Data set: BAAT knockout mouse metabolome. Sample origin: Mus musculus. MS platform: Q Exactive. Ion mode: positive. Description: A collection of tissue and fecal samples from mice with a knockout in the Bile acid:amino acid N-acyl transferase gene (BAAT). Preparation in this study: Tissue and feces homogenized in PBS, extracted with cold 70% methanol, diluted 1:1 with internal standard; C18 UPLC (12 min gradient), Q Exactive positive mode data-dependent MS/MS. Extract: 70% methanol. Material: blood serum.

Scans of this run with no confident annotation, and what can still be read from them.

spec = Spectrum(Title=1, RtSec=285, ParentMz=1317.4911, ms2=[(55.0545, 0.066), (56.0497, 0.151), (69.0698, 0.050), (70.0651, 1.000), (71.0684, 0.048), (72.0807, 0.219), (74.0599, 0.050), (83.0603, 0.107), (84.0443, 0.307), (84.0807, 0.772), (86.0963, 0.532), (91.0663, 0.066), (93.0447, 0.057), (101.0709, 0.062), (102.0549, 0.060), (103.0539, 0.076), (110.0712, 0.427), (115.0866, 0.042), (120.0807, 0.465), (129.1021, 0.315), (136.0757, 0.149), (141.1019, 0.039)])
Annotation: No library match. No confident formula. By mass alone: 136.0757 C8H10NO+, 129.1021 C6H13N2O+, 120.0807 C8H10N+, 110.0712 C5H8N3+, 103.0539 C8H7+, 102.0549 C4H8NO2+, 101.0709 C4H9N2O+, 93.0447 C5H5N2+, 86.0963 C5H12N+, 84.0807 C5H10N+, 84.0443 C4H6NO+, 83.0603 C4H7N2+, 72.0807 C4H10N+, 70.0651 C4H8N+, 69.0698 C5H9+, 56.0497 C3H6N+, 55.0545 C4H7+. Commonly read as 120.0807 (phenylalanine immonium), 110.0712 (histidine immonium), 86.0963 (leucine or isoleucine immonium), though other structures fit.

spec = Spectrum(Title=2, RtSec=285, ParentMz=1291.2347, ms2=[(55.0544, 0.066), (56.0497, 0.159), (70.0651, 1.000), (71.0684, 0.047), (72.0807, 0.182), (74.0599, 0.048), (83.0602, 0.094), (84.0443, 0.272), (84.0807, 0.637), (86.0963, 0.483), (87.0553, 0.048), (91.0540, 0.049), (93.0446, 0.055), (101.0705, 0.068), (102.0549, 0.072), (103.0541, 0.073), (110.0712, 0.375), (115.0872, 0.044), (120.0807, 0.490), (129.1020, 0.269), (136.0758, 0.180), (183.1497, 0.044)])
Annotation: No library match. No confident formula. By mass alone: 136.0758 C8H10NO+, 129.1020 C6H13N2O+, 120.0807 C8H10N+, 110.0712 C5H8N3+, 103.0541 C8H7+, 102.0549 C4H8NO2+, 101.0705 C4H9N2O+, 93.0446 C5H5N2+, 86.0963 C5H12N+, 84.0807 C5H10N+, 84.0443 C4H6NO+, 83.0602 C4H7N2+, 72.0807 C4H10N+, 70.0651 C4H8N+, 56.0497 C3H6N+, 55.0544 C4H7+. Commonly read as 136.0758 (tyrosine immonium), 120.0807 (phenylalanine immonium), 110.0712 (histidine immonium), though other structures fit.

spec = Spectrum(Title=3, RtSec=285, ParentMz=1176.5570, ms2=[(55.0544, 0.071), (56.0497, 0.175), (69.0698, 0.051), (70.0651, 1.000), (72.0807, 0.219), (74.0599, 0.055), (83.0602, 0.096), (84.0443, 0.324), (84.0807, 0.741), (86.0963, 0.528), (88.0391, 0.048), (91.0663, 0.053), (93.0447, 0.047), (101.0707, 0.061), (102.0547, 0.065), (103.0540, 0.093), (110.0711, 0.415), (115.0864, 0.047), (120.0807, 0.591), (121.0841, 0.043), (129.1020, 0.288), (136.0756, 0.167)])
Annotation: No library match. No confident formula. By mass alone: 136.0756 C8H10NO+, 129.1020 C6H13N2O+, 120.0807 C8H10N+, 110.0711 C5H8N3+, 103.0540 C8H7+, 102.0547 C4H8NO2+, 101.0707 C4H9N2O+, 86.0963 C5H12N+, 84.0807 C5H10N+, 84.0443 C4H6NO+, 83.0602 C4H7N2+, 74.0599 C3H8NO+, 72.0807 C4H10N+, 70.0651 C4H8N+, 69.0698 C5H9+, 56.0497 C3H6N+, 55.0544 C4H7+. Commonly read as 136.0756 (tyrosine immonium), 120.0807 (phenylalanine immonium), 110.0711 (histidine immonium), though other structures fit.

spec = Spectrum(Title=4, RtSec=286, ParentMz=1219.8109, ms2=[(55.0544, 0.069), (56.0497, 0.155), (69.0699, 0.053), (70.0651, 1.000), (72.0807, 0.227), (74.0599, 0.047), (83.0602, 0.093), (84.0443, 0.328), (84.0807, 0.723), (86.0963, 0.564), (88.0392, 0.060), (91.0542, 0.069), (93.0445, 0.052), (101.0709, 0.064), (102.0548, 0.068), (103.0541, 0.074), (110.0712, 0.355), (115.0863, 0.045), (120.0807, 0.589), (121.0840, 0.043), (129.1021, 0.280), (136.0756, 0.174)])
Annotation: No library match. No confident formula. By mass alone: 136.0756 C8H10NO+, 129.1021 C6H13N2O+, 120.0807 C8H10N+, 110.0712 C5H8N3+, 103.0541 C8H7+, 102.0548 C4H8NO2+, 101.0709 C4H9N2O+, 93.0445 C5H5N2+, 91.0542 C7H7+, 88.0392 C3H6NO2+, 86.0963 C5H12N+, 84.0807 C5H10N+, 84.0443 C4H6NO+, 83.0602 C4H7N2+, 72.0807 C4H10N+, 70.0651 C4H8N+, 69.0699 C5H9+, 56.0497 C3H6N+, 55.0544 C4H7+. Commonly read as 136.0756 (tyrosine immonium), 120.0807 (phenylalanine immonium), 110.0712 (histidine immonium), though other structures fit.

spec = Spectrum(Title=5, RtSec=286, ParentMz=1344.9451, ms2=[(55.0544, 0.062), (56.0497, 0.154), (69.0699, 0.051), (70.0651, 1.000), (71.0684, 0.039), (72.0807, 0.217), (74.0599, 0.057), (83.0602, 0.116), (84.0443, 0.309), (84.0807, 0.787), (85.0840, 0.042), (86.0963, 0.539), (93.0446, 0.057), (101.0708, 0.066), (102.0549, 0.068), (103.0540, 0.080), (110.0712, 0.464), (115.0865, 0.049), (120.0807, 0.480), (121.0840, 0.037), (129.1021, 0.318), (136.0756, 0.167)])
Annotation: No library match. No confident formula. By mass alone: 136.0756 C8H10NO+, 129.1021 C6H13N2O+, 120.0807 C8H10N+, 110.0712 C5H8N3+, 103.0540 C8H7+, 102.0549 C4H8NO2+, 101.0708 C4H9N2O+, 93.0446 C5H5N2+, 86.0963 C5H12N+, 84.0807 C5H10N+, 84.0443 C4H6NO+, 83.0602 C4H7N2+, 74.0599 C3H8NO+, 72.0807 C4H10N+, 70.0651 C4H8N+, 69.0699 C5H9+, 56.0497 C3H6N+, 55.0544 C4H7+. Commonly read as 136.0756 (tyrosine immonium), 120.0807 (phenylalanine immonium), 110.0712 (histidine immonium), though other structures fit.

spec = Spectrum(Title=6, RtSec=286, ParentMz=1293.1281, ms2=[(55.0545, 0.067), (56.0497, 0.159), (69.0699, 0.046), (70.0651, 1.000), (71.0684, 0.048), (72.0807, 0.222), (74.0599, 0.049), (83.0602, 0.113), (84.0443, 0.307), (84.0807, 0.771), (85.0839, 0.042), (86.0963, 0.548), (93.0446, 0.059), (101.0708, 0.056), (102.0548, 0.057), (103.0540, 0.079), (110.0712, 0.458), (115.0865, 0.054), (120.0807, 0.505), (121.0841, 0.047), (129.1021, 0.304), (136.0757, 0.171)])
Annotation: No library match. No confident formula. By mass alone: 136.0757 C8H10NO+, 129.1021 C6H13N2O+, 120.0807 C8H10N+, 115.0865 C5H11N2O+, 110.0712 C5H8N3+, 103.0540 C8H7+, 102.0548 C4H8NO2+, 101.0708 C4H9N2O+, 93.0446 C5H5N2+, 86.0963 C5H12N+, 84.0807 C5H10N+, 84.0443 C4H6NO+, 83.0602 C4H7N2+, 72.0807 C4H10N+, 70.0651 C4H8N+, 56.0497 C3H6N+, 55.0545 C4H7+. Commonly read as 136.0757 (tyrosine immonium), 120.0807 (phenylalanine immonium), 110.0712 (histidine immonium), though other structures fit.

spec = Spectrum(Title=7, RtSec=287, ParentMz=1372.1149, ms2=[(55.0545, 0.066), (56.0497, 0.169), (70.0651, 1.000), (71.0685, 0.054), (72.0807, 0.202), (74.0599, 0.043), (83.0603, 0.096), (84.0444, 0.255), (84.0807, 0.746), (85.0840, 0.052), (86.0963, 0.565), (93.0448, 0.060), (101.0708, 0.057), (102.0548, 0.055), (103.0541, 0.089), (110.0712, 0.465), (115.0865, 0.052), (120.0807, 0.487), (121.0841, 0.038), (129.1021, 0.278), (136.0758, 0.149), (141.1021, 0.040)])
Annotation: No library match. No confident formula. By mass alone: 136.0758 C8H10NO+, 129.1021 C6H13N2O+, 120.0807 C8H10N+, 115.0865 C5H11N2O+, 110.0712 C5H8N3+, 103.0541 C8H7+, 102.0548 C4H8NO2+, 101.0708 C4H9N2O+, 93.0448 C5H5N2+, 86.0963 C5H12N+, 84.0807 C5H10N+, 84.0444 C4H6NO+, 83.0603 C4H7N2+, 72.0807 C4H10N+, 70.0651 C4H8N+, 56.0497 C3H6N+, 55.0545 C4H7+. Commonly read as 120.0807 (phenylalanine immonium), 110.0712 (histidine immonium), 86.0963 (leucine or isoleucine immonium), though other structures fit.

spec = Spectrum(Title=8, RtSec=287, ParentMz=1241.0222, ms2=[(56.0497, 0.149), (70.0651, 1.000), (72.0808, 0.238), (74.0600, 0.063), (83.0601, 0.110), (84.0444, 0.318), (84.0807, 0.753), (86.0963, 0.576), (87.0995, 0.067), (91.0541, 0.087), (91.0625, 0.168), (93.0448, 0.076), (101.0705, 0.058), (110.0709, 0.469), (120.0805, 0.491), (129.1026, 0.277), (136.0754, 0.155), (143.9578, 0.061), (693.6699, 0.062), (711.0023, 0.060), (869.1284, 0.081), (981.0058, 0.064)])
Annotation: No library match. No confident formula. By mass alone: 136.0754 C8H10NO+, 129.1026 C6H13N2O+, 120.0805 C8H10N+, 110.0709 C5H8N3+, 101.0705 C4H9N2O+, 93.0448 C5H5N2+, 91.0541 C7H7+, 86.0963 C5H12N+, 84.0807 C5H10N+, 84.0444 C4H6NO+, 83.0601 C4H7N2+, 74.0600 C3H8NO+, 72.0808 C4H10N+, 70.0651 C4H8N+, 56.0497 C3H6N+. Commonly read as 136.0754 (tyrosine immonium), 120.0805 (phenylalanine immonium), 110.0709 (histidine immonium), though other structures fit.

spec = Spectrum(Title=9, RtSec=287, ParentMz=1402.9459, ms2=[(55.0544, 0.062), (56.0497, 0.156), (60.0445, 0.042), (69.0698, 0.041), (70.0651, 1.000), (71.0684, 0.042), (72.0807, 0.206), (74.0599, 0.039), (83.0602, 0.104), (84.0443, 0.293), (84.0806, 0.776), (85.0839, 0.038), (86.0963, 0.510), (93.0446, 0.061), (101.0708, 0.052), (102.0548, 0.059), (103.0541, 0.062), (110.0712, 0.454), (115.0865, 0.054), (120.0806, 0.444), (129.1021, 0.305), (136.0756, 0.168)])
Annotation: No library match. No confident formula. By mass alone: 136.0756 C8H10NO+, 129.1021 C6H13N2O+, 120.0806 C8H10N+, 115.0865 C5H11N2O+, 110.0712 C5H8N3+, 103.0541 C8H7+, 102.0548 C4H8NO2+, 101.0708 C4H9N2O+, 93.0446 C5H5N2+, 86.0963 C5H12N+, 84.0806 C5H10N+, 84.0443 C4H6NO+, 83.0602 C4H7N2+, 72.0807 C4H10N+, 70.0651 C4H8N+, 56.0497 C3H6N+, 55.0544 C4H7+. Commonly read as 136.0756 (tyrosine immonium), 120.0806 (phenylalanine immonium), 110.0712 (histidine immonium), though other structures fit.

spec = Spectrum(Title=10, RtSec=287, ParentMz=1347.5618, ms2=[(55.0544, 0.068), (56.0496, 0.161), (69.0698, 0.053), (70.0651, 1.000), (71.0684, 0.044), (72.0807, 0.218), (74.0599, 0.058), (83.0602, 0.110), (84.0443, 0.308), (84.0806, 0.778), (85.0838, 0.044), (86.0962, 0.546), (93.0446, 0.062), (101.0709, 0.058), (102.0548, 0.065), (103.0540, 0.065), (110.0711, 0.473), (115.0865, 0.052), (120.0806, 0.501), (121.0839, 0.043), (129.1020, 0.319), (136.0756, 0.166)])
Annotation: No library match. No confident formula. By mass alone: 136.0756 C8H10NO+, 129.1020 C6H13N2O+, 120.0806 C8H10N+, 115.0865 C5H11N2O+, 110.0711 C5H8N3+, 103.0540 C8H7+, 102.0548 C4H8NO2+, 101.0709 C4H9N2O+, 93.0446 C5H5N2+, 86.0962 C5H12N+, 84.0806 C5H10N+, 84.0443 C4H6NO+, 83.0602 C4H7N2+, 74.0599 C3H8NO+, 72.0807 C4H10N+, 70.0651 C4H8N+, 69.0698 C5H9+, 56.0496 C3H6N+, 55.0544 C4H7+. Commonly read as 136.0756 (tyrosine immonium), 120.0806 (phenylalanine immonium), 110.0711 (histidine immonium), though other structures fit.

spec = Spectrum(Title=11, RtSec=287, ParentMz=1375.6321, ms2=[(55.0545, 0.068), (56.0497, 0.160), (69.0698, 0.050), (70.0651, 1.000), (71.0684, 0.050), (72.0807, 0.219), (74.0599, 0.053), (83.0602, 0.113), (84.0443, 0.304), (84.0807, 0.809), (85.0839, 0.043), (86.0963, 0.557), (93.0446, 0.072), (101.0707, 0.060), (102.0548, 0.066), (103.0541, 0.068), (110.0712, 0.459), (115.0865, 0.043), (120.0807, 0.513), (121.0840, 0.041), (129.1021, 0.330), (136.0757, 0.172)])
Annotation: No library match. No confident formula. By mass alone: 136.0757 C8H10NO+, 129.1021 C6H13N2O+, 120.0807 C8H10N+, 110.0712 C5H8N3+, 103.0541 C8H7+, 102.0548 C4H8NO2+, 101.0707 C4H9N2O+, 93.0446 C5H5N2+, 86.0963 C5H12N+, 84.0807 C5H10N+, 84.0443 C4H6NO+, 83.0602 C4H7N2+, 74.0599 C3H8NO+, 72.0807 C4H10N+, 70.0651 C4H8N+, 69.0698 C5H9+, 56.0497 C3H6N+, 55.0545 C4H7+. Commonly read as 136.0757 (tyrosine immonium), 120.0807 (phenylalanine immonium), 110.0712 (histidine immonium), though other structures fit.

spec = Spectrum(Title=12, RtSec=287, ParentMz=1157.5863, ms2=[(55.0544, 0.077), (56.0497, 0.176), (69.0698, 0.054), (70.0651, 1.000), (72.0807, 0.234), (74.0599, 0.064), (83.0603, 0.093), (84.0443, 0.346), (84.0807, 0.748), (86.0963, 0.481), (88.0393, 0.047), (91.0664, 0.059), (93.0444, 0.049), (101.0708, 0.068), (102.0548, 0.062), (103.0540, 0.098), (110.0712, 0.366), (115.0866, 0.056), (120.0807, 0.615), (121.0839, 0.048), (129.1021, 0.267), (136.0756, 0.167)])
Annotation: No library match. No confident formula. By mass alone: 136.0756 C8H10NO+, 129.1021 C6H13N2O+, 120.0807 C8H10N+, 115.0866 C5H11N2O+, 110.0712 C5H8N3+, 103.0540 C8H7+, 102.0548 C4H8NO2+, 101.0708 C4H9N2O+, 86.0963 C5H12N+, 84.0807 C5H10N+, 84.0443 C4H6NO+, 83.0603 C4H7N2+, 74.0599 C3H8NO+, 72.0807 C4H10N+, 70.0651 C4H8N+, 69.0698 C5H9+, 56.0497 C3H6N+, 55.0544 C4H7+. Commonly read as 136.0756 (tyrosine immonium), 120.0807 (phenylalanine immonium), 110.0712 (histidine immonium), though other structures fit.

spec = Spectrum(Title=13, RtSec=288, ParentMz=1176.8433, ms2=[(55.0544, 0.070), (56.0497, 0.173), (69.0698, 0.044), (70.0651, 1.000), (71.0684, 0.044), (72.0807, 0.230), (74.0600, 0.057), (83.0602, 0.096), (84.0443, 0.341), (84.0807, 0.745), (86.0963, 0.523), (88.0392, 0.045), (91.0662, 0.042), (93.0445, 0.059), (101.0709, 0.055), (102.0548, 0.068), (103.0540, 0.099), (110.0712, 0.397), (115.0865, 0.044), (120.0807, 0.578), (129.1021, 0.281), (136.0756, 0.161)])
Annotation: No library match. No confident formula. By mass alone: 136.0756 C8H10NO+, 129.1021 C6H13N2O+, 120.0807 C8H10N+, 110.0712 C5H8N3+, 103.0540 C8H7+, 102.0548 C4H8NO2+, 101.0709 C4H9N2O+, 93.0445 C5H5N2+, 86.0963 C5H12N+, 84.0807 C5H10N+, 84.0443 C4H6NO+, 83.0602 C4H7N2+, 74.0600 C3H8NO+, 72.0807 C4H10N+, 70.0651 C4H8N+, 56.0497 C3H6N+, 55.0544 C4H7+. Commonly read as 136.0756 (tyrosine immonium), 120.0807 (phenylalanine immonium), 110.0712 (histidine immonium), though other structures fit.

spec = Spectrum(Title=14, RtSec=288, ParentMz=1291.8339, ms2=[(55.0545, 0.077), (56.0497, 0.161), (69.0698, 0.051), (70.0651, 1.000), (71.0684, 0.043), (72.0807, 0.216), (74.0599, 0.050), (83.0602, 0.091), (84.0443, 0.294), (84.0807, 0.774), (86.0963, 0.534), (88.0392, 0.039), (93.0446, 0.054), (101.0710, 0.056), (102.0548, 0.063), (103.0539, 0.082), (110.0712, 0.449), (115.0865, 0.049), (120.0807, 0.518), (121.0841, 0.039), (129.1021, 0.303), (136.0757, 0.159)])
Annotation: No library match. No confident formula. By mass alone: 136.0757 C8H10NO+, 129.1021 C6H13N2O+, 120.0807 C8H10N+, 110.0712 C5H8N3+, 103.0539 C8H7+, 102.0548 C4H8NO2+, 101.0710 C4H9N2O+, 93.0446 C5H5N2+, 86.0963 C5H12N+, 84.0807 C5H10N+, 84.0443 C4H6NO+, 83.0602 C4H7N2+, 72.0807 C4H10N+, 70.0651 C4H8N+, 69.0698 C5H9+, 56.0497 C3H6N+, 55.0545 C4H7+. Commonly read as 136.0757 (tyrosine immonium), 120.0807 (phenylalanine immonium), 110.0712 (histidine immonium), though other structures fit.

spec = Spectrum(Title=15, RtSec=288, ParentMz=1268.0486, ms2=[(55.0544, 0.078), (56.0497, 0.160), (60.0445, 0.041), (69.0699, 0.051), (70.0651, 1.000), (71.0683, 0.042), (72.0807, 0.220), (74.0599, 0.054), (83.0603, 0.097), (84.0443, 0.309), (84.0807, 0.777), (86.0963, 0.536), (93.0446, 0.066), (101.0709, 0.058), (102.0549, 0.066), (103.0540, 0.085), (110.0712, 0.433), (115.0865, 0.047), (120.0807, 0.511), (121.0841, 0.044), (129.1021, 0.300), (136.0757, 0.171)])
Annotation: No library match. No confident formula. By mass alone: 136.0757 C8H10NO+, 129.1021 C6H13N2O+, 120.0807 C8H10N+, 110.0712 C5H8N3+, 103.0540 C8H7+, 102.0549 C4H8NO2+, 101.0709 C4H9N2O+, 93.0446 C5H5N2+, 86.0963 C5H12N+, 84.0807 C5H10N+, 84.0443 C4H6NO+, 83.0603 C4H7N2+, 74.0599 C3H8NO+, 72.0807 C4H10N+, 70.0651 C4H8N+, 69.0699 C5H9+, 56.0497 C3H6N+, 55.0544 C4H7+. Commonly read as 136.0757 (tyrosine immonium), 120.0807 (phenylalanine immonium), 110.0712 (histidine immonium), though other structures fit.

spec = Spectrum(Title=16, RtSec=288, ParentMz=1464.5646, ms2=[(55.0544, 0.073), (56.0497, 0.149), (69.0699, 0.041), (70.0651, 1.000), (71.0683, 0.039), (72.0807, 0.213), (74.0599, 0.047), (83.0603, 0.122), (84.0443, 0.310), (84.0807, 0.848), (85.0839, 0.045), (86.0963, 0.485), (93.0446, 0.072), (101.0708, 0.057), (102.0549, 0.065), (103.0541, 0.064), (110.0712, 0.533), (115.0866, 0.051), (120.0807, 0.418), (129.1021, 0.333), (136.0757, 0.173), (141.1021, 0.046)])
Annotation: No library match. No confident formula. By mass alone: 136.0757 C8H10NO+, 129.1021 C6H13N2O+, 120.0807 C8H10N+, 115.0866 C5H11N2O+, 110.0712 C5H8N3+, 103.0541 C8H7+, 102.0549 C4H8NO2+, 101.0708 C4H9N2O+, 93.0446 C5H5N2+, 86.0963 C5H12N+, 84.0807 C5H10N+, 84.0443 C4H6NO+, 83.0603 C4H7N2+, 72.0807 C4H10N+, 70.0651 C4H8N+, 56.0497 C3H6N+, 55.0544 C4H7+. Commonly read as 136.0757 (tyrosine immonium), 120.0807 (phenylalanine immonium), 110.0712 (histidine immonium), though other structures fit.

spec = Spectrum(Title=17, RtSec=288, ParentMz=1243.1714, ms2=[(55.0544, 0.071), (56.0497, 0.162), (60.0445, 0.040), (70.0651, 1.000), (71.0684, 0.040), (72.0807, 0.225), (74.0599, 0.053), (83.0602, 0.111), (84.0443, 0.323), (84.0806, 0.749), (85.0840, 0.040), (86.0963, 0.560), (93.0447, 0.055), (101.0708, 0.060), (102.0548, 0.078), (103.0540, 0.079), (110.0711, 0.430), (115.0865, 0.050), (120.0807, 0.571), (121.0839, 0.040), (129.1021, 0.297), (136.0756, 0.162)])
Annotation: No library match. No confident formula. By mass alone: 136.0756 C8H10NO+, 129.1021 C6H13N2O+, 120.0807 C8H10N+, 110.0711 C5H8N3+, 103.0540 C8H7+, 102.0548 C4H8NO2+, 101.0708 C4H9N2O+, 93.0447 C5H5N2+, 86.0963 C5H12N+, 84.0806 C5H10N+, 84.0443 C4H6NO+, 83.0602 C4H7N2+, 74.0599 C3H8NO+, 72.0807 C4H10N+, 70.0651 C4H8N+, 56.0497 C3H6N+, 55.0544 C4H7+. Commonly read as 136.0756 (tyrosine immonium), 120.0807 (phenylalanine immonium), 110.0711 (histidine immonium), though other structures fit.

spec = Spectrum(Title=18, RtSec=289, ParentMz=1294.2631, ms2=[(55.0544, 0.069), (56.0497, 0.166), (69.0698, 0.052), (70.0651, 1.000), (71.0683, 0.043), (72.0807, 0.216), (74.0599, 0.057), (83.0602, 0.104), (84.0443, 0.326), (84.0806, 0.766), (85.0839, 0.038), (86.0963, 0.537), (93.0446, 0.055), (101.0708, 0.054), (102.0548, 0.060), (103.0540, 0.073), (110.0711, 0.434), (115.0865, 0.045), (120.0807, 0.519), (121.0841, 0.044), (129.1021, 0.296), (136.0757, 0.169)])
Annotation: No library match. No confident formula. By mass alone: 136.0757 C8H10NO+, 129.1021 C6H13N2O+, 120.0807 C8H10N+, 110.0711 C5H8N3+, 103.0540 C8H7+, 102.0548 C4H8NO2+, 101.0708 C4H9N2O+, 93.0446 C5H5N2+, 86.0963 C5H12N+, 84.0806 C5H10N+, 84.0443 C4H6NO+, 83.0602 C4H7N2+, 74.0599 C3H8NO+, 72.0807 C4H10N+, 70.0651 C4H8N+, 69.0698 C5H9+, 56.0497 C3H6N+, 55.0544 C4H7+. Commonly read as 136.0757 (tyrosine immonium), 120.0807 (phenylalanine immonium), 110.0711 (histidine immonium), though other structures fit.

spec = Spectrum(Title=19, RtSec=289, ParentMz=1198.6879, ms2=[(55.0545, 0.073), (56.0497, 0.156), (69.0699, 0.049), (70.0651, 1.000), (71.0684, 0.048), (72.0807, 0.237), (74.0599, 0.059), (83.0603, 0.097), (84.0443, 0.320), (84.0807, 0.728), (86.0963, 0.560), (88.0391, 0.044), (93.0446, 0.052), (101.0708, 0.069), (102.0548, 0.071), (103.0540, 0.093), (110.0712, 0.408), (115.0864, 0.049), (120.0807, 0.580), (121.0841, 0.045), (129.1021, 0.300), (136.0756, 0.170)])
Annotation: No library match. No confident formula. By mass alone: 136.0756 C8H10NO+, 129.1021 C6H13N2O+, 120.0807 C8H10N+, 110.0712 C5H8N3+, 103.0540 C8H7+, 102.0548 C4H8NO2+, 101.0708 C4H9N2O+, 93.0446 C5H5N2+, 86.0963 C5H12N+, 84.0807 C5H10N+, 84.0443 C4H6NO+, 83.0603 C4H7N2+, 74.0599 C3H8NO+, 72.0807 C4H10N+, 70.0651 C4H8N+, 56.0497 C3H6N+, 55.0545 C4H7+. Commonly read as 136.0756 (tyrosine immonium), 120.0807 (phenylalanine immonium), 110.0712 (histidine immonium), though other structures fit.

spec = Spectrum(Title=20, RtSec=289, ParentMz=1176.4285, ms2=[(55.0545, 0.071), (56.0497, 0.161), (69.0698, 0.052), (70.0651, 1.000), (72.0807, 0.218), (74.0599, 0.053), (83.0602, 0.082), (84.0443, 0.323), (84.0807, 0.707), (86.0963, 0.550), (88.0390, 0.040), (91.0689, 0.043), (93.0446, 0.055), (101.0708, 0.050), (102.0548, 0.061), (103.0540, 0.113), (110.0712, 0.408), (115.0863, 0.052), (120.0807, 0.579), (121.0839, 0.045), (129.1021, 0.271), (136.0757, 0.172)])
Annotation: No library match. No confident formula. By mass alone: 136.0757 C8H10NO+, 129.1021 C6H13N2O+, 120.0807 C8H10N+, 115.0863 C5H11N2O+, 110.0712 C5H8N3+, 103.0540 C8H7+, 102.0548 C4H8NO2+, 93.0446 C5H5N2+, 86.0963 C5H12N+, 84.0807 C5H10N+, 84.0443 C4H6NO+, 83.0602 C4H7N2+, 74.0599 C3H8NO+, 72.0807 C4H10N+, 70.0651 C4H8N+, 69.0698 C5H9+, 56.0497 C3H6N+, 55.0545 C4H7+. Commonly read as 136.0757 (tyrosine immonium), 120.0807 (phenylalanine immonium), 110.0712 (histidine immonium), though other structures fit.

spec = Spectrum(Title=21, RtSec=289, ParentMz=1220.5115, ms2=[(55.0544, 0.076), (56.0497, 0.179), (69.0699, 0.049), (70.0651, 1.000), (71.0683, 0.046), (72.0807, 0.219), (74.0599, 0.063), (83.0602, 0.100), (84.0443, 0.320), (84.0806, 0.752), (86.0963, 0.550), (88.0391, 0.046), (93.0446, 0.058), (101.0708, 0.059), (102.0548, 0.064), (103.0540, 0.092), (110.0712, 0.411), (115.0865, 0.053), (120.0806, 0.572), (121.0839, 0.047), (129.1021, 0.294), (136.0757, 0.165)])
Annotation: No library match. No confident formula. By mass alone: 136.0757 C8H10NO+, 129.1021 C6H13N2O+, 120.0806 C8H10N+, 115.0865 C5H11N2O+, 110.0712 C5H8N3+, 103.0540 C8H7+, 102.0548 C4H8NO2+, 101.0708 C4H9N2O+, 93.0446 C5H5N2+, 86.0963 C5H12N+, 84.0806 C5H10N+, 84.0443 C4H6NO+, 83.0602 C4H7N2+, 74.0599 C3H8NO+, 72.0807 C4H10N+, 70.0651 C4H8N+, 56.0497 C3H6N+, 55.0544 C4H7+. Commonly read as 136.0757 (tyrosine immonium), 120.0806 (phenylalanine immonium), 110.0712 (histidine immonium), though other structures fit.

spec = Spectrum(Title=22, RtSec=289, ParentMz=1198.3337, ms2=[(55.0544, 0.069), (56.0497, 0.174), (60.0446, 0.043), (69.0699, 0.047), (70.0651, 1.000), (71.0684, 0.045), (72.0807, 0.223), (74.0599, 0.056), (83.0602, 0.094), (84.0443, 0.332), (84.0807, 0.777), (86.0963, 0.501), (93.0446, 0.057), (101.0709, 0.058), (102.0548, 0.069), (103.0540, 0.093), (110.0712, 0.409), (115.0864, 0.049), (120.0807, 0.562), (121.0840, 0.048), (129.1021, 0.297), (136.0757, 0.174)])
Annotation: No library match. No confident formula. By mass alone: 136.0757 C8H10NO+, 129.1021 C6H13N2O+, 120.0807 C8H10N+, 110.0712 C5H8N3+, 103.0540 C8H7+, 102.0548 C4H8NO2+, 101.0709 C4H9N2O+, 93.0446 C5H5N2+, 86.0963 C5H12N+, 84.0807 C5H10N+, 84.0443 C4H6NO+, 83.0602 C4H7N2+, 74.0599 C3H8NO+, 72.0807 C4H10N+, 70.0651 C4H8N+, 56.0497 C3H6N+, 55.0544 C4H7+. Commonly read as 136.0757 (tyrosine immonium), 120.0807 (phenylalanine immonium), 110.0712 (histidine immonium), though other structures fit.
